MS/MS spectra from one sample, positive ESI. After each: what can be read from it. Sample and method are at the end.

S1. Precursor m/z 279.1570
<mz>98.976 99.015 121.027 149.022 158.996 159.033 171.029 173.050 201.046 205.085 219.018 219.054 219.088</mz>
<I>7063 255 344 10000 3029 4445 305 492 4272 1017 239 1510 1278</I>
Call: Likely calcium adduct ion: CaC10H27N2O4+. RT 179 s.

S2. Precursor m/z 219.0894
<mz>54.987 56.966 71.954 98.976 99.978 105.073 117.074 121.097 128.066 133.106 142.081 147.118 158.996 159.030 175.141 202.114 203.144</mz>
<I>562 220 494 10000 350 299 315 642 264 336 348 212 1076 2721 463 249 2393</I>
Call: Likely metal adduct ion. RT 187 s.

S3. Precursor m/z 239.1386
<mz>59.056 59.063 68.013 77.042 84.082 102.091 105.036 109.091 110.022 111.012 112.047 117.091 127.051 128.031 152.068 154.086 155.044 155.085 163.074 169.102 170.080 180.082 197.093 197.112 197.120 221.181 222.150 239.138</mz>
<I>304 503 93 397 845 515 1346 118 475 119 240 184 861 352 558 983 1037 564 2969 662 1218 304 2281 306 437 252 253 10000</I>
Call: Ion formula probably C12H19N2O3+. This ion alone may not settle the call. RT 187 s.

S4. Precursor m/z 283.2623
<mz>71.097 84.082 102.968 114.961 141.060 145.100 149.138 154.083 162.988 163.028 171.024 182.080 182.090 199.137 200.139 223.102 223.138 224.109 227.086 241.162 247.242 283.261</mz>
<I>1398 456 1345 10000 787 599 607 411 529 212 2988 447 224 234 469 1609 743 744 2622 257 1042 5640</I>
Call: Ion formula probably C18H35O2+. A better scan would help confirm this. RT 187 s.

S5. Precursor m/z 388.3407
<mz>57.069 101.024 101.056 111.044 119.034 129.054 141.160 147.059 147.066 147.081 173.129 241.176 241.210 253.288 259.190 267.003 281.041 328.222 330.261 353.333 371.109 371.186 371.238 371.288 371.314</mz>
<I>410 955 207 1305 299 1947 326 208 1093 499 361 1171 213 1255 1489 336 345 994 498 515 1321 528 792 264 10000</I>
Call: [M+NH4]+ of C22H42O4, probably Di(2-ethylhexyl) adipate, CCCCC(CC)COC(=O)CCCCC(=O)OCC(CC)CCCC. Likely class: Fatty Acyls. RT 188 s.
Peaks: 57.069: C4H9+ (piece *CCCC); 101.024: C4H5O3+; 111.044: C6H7O2+; 129.054: C6H9O3+; 147.066: C6H11O4+; 147.081: C10H11O+; 253.288: C18H37+; 259.190: C14H27O4+ (piece *OC(=O)CCCCC(=O)OCC(CC)CCCC); 330.261: C18H36NO4+ (C4H10 lost); 371.314: C22H43O4+ (NH3 lost)
Candidates for C22H42O4 [M+NH4]+, with the chance of each: Di(2-ethylhexyl) adipate, CCCCC(CC)COC(=O)CCCCC(=O)OCC(CC)CCCC (0.79); Dioctyl adipate, CCCCCCCCOC(=O)CCCCC(=O)OCCCCCCCC (0.07); not listed (0.14)

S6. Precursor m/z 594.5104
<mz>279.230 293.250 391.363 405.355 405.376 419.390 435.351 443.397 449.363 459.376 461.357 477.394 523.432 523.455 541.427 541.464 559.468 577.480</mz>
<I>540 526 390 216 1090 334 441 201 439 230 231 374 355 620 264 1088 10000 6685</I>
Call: Ion C36H68NO5+, likely [M+NH4]+ of C36H64O5; structure open. RT 188 s.
Peaks: 279.230: C18H31O2+; 449.363: C28H49O4+; 541.464: C36H61O3+ (2 H2O + NH3 lost); 559.468: C36H63O4+ (H2O + NH3 lost); 577.480: C36H65O5+ (NH3 lost)

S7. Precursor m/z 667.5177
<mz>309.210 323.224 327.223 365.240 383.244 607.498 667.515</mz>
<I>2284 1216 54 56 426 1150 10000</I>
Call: Neutral losses: C2H4O2 to 607.498. Ranked ion formulas (unconfirmed): C36H77O6P2+, score 0.19. RT 189 s.

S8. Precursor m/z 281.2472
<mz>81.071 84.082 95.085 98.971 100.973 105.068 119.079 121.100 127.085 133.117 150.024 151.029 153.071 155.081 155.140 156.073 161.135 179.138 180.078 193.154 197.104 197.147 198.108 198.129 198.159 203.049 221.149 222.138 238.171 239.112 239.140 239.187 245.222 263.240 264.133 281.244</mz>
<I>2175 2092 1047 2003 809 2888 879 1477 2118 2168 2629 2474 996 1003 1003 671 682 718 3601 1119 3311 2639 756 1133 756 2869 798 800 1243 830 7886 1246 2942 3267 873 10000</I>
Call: By mass alone: 121.100 C9H13+, 95.085 C7H11+. RT 190 s.

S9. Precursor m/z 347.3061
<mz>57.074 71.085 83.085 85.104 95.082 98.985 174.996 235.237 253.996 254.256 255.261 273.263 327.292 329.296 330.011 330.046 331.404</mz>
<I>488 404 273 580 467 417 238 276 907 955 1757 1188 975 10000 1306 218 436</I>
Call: Ion C20H44O2P+, likely [M+H]+ of C20H43O2P; structure open. RT 190 s.
Candidates for C20H43O2P [M+H]+, with the chance of each: didecylphosphinic acid, CCCCCCCCCCP(=O)(O)CCCCCCCCCC (0.39); 8-dihexylphosphoryloctan-1-ol, CCCCCCP(=O)(CCCCCC)CCCCCCCCO (0.07); 1-[methyl(undecan-2-yl)phosphoryl]octan-2-ol, CCCCCCCCCC(C)P(C)(=O)CC(O)CCCCCC (0.04); not listed (0.50)

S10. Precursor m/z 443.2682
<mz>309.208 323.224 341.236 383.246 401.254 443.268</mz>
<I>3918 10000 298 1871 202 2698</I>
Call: Neutral losses: C2H4O2 to 383.246. Ranked ion formulas (unconfirmed): C20H45O6P2+, score 0.25. RT 190 s.

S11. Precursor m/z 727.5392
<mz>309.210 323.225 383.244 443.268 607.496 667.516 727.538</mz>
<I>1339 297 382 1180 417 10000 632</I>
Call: Neutral losses: C2H4O2 to 667.516. Ranked ion formulas (unconfirmed): C40H76N2O7P+, score 0.12. RT 191 s.

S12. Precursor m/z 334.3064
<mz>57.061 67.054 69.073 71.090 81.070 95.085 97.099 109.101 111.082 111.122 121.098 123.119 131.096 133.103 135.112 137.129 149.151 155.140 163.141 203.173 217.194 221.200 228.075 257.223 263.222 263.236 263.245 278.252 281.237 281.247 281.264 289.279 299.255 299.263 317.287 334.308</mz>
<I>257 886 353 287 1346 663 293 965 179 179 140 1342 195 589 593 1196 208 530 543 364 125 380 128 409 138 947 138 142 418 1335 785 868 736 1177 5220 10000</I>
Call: By mass alone: 135.112 C5H15N2O2+, 109.101 C8H13+, 81.070 C6H9+, 67.054 C5H7+. RT 192 s.

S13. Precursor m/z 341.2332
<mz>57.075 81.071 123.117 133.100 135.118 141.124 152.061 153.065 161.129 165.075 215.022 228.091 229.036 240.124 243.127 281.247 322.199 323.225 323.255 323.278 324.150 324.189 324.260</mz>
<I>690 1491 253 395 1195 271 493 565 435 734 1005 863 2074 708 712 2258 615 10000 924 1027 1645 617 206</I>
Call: Ion formula probably C19H33O5+. This spectrum alone may not be enough to confirm it. RT 192 s.

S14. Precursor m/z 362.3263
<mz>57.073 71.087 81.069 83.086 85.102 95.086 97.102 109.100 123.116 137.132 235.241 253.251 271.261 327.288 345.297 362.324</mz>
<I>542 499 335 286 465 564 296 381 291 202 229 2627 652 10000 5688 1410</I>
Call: Probably MG 17:0, C20H40O4, as [M+NH4]+. RT 193 s.
Peaks: 85.102: C6H13+; 95.086: C7H11+; 253.251: C17H33O+; 271.261: C17H35O2+ (C3H9NO2 lost); 327.288: C20H39O3+ (H2O + NH3 lost); 345.297: C20H41O4+ (NH3 lost); 362.324: C20H44NO4+ precursor

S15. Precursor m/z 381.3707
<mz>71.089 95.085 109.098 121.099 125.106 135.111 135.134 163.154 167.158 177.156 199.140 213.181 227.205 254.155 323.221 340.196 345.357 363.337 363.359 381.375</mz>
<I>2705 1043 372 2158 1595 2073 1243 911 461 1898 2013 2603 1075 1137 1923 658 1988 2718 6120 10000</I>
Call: Ion formula probably C25H49O2+. A better scan would help confirm this. RT 193 s.

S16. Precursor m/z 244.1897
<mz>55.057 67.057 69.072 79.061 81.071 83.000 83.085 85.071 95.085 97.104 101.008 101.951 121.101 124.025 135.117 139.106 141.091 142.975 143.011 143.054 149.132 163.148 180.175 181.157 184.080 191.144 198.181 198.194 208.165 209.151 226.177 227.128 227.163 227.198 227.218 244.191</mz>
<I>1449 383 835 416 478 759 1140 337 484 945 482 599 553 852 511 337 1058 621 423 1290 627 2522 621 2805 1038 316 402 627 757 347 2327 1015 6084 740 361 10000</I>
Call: Composition C13H26NO3+; not identified further. A better scan would help confirm this. RT 200 s.

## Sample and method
Organism listed for the study: Homo sapiens
Study design: Obese subfertile women underwent a very low energy diet with liquid meal replacement or standard dietary counseling and education. Plasma was profiled before and after the intervention to assess metabolic effects of weight reduction.
Dataset: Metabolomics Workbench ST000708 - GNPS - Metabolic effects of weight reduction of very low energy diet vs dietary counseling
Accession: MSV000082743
